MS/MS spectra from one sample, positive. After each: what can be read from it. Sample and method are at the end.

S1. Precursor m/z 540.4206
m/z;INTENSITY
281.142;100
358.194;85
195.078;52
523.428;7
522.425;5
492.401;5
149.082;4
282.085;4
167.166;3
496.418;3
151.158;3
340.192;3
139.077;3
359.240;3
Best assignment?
Best ion formula, uncertain: C31H58NO6+. This scan alone may not settle the call. Eluted at 1201 s.

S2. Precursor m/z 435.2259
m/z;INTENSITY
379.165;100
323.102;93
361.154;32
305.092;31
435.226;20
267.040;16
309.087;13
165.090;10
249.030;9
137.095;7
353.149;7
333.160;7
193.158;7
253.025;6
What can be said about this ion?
Formula candidates: C24H36O5P+ (97% of fragment height). Precursor loses C4H8 to 379.165. Small ions: 137.095 C9H13O+. Eluted at 1215 s.

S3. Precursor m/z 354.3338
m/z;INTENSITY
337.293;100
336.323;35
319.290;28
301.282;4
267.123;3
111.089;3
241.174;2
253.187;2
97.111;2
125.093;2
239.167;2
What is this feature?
Best ion formula, uncertain: C22H44NO2+. This scan alone may not settle the call. Much of the strong signal is not assigned to this ion. Eluted at 1267 s.

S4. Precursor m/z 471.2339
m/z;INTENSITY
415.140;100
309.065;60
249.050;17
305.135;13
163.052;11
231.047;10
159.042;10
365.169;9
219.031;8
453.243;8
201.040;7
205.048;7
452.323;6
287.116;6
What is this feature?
Composition C27H35O7+; not identified further. This scan alone may not settle the call. Much of the strong signal is not assigned to this ion. Eluted at 1168 s.

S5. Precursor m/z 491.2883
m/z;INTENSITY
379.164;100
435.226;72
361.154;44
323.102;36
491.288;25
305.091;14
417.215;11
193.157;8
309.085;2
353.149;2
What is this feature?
C28H44O5P+; most likely C28H43O5P as [M+H]+. No structure assigned. (p = 0.85). Eluted at 1214 s.
Peak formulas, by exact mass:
- 193.157: C13H21O+
- 305.091: C16H18O4P+
- 323.102: C16H20O5P+
- 361.154: C20H26O4P+
- 379.164: C20H28O5P+
- 417.215: C24H34O4P+ (loss of C4H10O)
- 435.226: C24H36O5P+ (loss of C4H8)
- 491.288: C28H44O5P+ (precursor)

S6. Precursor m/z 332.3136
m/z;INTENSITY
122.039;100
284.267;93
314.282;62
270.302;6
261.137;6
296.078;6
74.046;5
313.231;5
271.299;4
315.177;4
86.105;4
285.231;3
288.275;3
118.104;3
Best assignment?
Best ion formula, uncertain: C19H42NO3+. This scan alone may not settle the call. Eluted at 1165 s.

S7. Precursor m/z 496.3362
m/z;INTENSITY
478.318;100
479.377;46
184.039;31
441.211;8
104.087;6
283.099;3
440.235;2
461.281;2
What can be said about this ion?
Composition C24H51NO7P+; not identified further. This scan alone may not settle the call. Eluted at 1217 s.

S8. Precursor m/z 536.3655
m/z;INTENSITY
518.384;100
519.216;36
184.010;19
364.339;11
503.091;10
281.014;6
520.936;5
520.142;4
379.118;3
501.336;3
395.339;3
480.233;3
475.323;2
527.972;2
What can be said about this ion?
Composition C27H55NO7P+; not identified further. This scan alone may not settle the call. Much of the strong signal is not assigned to this ion. Eluted at 1205 s.

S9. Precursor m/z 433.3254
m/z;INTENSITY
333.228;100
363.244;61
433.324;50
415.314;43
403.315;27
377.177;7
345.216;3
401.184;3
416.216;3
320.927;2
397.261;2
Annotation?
Precursor loses H2O to 415.314, CH2O to 403.315. Eluted at 1146 s.

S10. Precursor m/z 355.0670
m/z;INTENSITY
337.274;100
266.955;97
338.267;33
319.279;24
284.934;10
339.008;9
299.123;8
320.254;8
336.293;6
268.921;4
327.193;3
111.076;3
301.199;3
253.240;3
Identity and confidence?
Likely siloxane background ion. This scan alone may not settle the call. (p = 0.93). Eluted at 1237 s.

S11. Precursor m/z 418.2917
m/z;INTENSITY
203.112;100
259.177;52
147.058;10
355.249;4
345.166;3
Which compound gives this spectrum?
Best ion formula, uncertain: C25H40NO4+. This scan alone may not settle the call. Much of the strong signal is not assigned to this ion. Eluted at 1252 s.

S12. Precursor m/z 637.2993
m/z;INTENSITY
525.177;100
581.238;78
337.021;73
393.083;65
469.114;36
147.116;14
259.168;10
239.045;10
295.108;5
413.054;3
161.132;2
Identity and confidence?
Best ion formula, uncertain: C33H51O8P2+. (p = 0.58). Eluted at 1202 s.
Peak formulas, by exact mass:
- 147.116: C11H15+
- 239.045: C11H12O4P+
- 259.168: C17H23O2+
- 295.108: C15H20O4P+
- 337.021: C11H15O8P2+
- 393.083: C15H23O8P2+
- 469.114: C21H27O8P2+
- 525.177: C25H35O8P2+
- 581.238: C29H43O8P2+ (loss of C4H8)
Candidates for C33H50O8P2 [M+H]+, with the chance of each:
- 47% CC(C)(C)c1ccc(OP2(=O)OCC3(CO2)COP(=O)(Oc2ccc(C(C)(C)C)cc2C(C)(C)C)OC3)c(C(C)(C)C)c1
- 53% none of these

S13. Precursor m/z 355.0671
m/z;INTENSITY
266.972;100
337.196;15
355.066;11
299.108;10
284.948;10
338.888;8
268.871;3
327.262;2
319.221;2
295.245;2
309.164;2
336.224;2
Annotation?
Likely inorganic or metal-containing ion. This scan alone may not settle the call. (p = 0.78). Eluted at 1177 s.

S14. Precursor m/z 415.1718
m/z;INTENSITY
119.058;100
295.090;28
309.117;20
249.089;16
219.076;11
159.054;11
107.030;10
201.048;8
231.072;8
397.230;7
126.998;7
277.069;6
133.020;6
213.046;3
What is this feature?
Composition C23H27O7+; not identified further. This scan alone may not settle the call. Much of the strong signal is not assigned to this ion. Eluted at 1170 s.

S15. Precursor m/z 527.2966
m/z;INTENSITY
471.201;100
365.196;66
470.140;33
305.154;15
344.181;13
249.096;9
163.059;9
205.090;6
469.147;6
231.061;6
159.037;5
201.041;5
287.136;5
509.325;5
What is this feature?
Best ion formula, uncertain: C31H43O7+. This scan alone may not settle the call. Eluted at 1164 s.

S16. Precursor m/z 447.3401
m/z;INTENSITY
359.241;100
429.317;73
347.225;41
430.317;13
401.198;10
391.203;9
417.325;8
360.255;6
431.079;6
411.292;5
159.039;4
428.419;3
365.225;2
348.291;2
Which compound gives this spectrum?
Best ion formula, uncertain: C26H48NaO4+. This scan alone may not settle the call. Much of the strong signal is not assigned to this ion. Eluted at 1186 s.

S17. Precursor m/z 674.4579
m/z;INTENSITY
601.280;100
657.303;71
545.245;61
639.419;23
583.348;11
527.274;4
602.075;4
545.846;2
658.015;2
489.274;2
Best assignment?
Best ion formula, uncertain: C39H64NO8+. This scan alone may not settle the call. Much of the strong signal is not assigned to this ion. Eluted at 1163 s.

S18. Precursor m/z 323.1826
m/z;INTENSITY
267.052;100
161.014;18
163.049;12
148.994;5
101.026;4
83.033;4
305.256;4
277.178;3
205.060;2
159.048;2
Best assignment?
Best ion formula, uncertain: C18H27O5+. This scan alone may not settle the call. Much of the strong signal is not assigned to this ion. Eluted at 1170 s.

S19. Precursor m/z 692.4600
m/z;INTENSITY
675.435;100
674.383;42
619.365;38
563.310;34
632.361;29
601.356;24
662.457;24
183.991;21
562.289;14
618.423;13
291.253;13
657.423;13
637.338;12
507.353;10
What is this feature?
Best ion formula, uncertain: C41H62N3O6+. This scan alone may not settle the call. Eluted at 1191 s.

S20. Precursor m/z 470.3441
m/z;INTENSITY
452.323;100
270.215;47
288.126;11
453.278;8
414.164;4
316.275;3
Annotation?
Best ion formula, uncertain: C26H48NO6+. This scan alone may not settle the call. Much of the strong signal is not assigned to this ion. Eluted at 1232 s.

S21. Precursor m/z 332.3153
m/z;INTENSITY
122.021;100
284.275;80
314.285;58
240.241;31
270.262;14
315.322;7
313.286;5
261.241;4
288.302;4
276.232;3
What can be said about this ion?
Best ion formula, uncertain: C19H42NO3+. This scan alone may not settle the call. Eluted at 1230 s.

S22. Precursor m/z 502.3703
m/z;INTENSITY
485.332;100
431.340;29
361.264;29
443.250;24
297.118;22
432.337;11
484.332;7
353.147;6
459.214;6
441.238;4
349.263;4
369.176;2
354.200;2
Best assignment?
Best ion formula, uncertain: C27H52NO7+. This scan alone may not settle the call. Eluted at 1160 s.

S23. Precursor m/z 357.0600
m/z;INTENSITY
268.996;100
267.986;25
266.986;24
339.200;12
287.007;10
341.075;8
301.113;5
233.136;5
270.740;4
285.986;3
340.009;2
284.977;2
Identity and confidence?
Likely inorganic or metal-containing ion. This scan alone may not settle the call. (p = 0.77). Eluted at 1184 s.

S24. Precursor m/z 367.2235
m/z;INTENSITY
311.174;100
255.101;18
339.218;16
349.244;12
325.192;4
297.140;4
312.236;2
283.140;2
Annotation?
Best ion formula, uncertain: C24H31O3+. Another ion of the same compound would help confirm this. Much of the strong signal is not assigned to this ion. Eluted at 1197 s.

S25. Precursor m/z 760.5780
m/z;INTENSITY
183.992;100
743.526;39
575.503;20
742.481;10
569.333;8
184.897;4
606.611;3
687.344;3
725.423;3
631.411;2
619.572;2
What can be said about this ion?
Best ion formula, uncertain: C42H83NO8P+. This scan alone may not settle the call. Eluted at 1153 s.

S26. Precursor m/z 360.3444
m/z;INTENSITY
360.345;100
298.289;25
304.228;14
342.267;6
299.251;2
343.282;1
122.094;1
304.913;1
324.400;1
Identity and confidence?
Best ion formula, uncertain: C21H46NO3+. Eluted at 1172 s.

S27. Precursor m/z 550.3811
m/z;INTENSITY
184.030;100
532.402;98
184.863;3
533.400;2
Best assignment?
Tentatively the lipid LPC 20:1 (C28H56NO7P, [M+H]+). (p = 0.60). Eluted at 1258 s.

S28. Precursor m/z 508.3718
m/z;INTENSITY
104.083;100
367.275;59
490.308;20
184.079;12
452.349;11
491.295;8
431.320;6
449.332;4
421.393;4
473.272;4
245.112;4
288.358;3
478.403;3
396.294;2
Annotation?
Best ion formula, uncertain: C26H55NO6P+. This scan alone may not settle the call. (p = 0.75). Eluted at 1194 s.
Peak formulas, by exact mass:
- 452.349: C23H51NO5P+ (loss of C3H4O)

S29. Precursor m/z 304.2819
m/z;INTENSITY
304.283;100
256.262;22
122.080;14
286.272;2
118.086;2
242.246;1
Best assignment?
[M+H]+ of C17H37NO3; a weak lead is N,N-bis(2-hydroxyethyl)tridecan-1-amine oxide, CCCCCCCCCCCCC[N+]([O-])(CCO)CCO or something close to it. Class: Organonitrogen compounds. (p = 0.52). Eluted at 1203 s.
Peak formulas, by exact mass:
- 118.086: C5H12NO2+
- 122.080: C4H12NO3+
- 256.262: C16H34NO+ (loss of CH4O2)
- 286.272: C17H36NO2+ (loss of H2O)
- 304.283: C17H38NO3+ (precursor)
Candidates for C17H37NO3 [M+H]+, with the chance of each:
- 39% N,N-bis(2-hydroxyethyl)tridecan-1-amine oxide, CCCCCCCCCCCCC[N+]([O-])(CCO)CCO
- 61% none of these

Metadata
Organism or sample type: Homo sapiens
Instrument: LTQ Orbitrap Velos
Preparation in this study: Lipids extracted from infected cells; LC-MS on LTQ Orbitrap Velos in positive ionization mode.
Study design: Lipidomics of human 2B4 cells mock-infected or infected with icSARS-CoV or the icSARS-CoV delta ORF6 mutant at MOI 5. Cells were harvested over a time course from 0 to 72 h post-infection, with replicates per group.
Time: 0 h post-infection
Treatment: mock infection
Material: cells
Method: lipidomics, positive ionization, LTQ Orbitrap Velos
Dose: MOI 5
Strain: 2B4
Title: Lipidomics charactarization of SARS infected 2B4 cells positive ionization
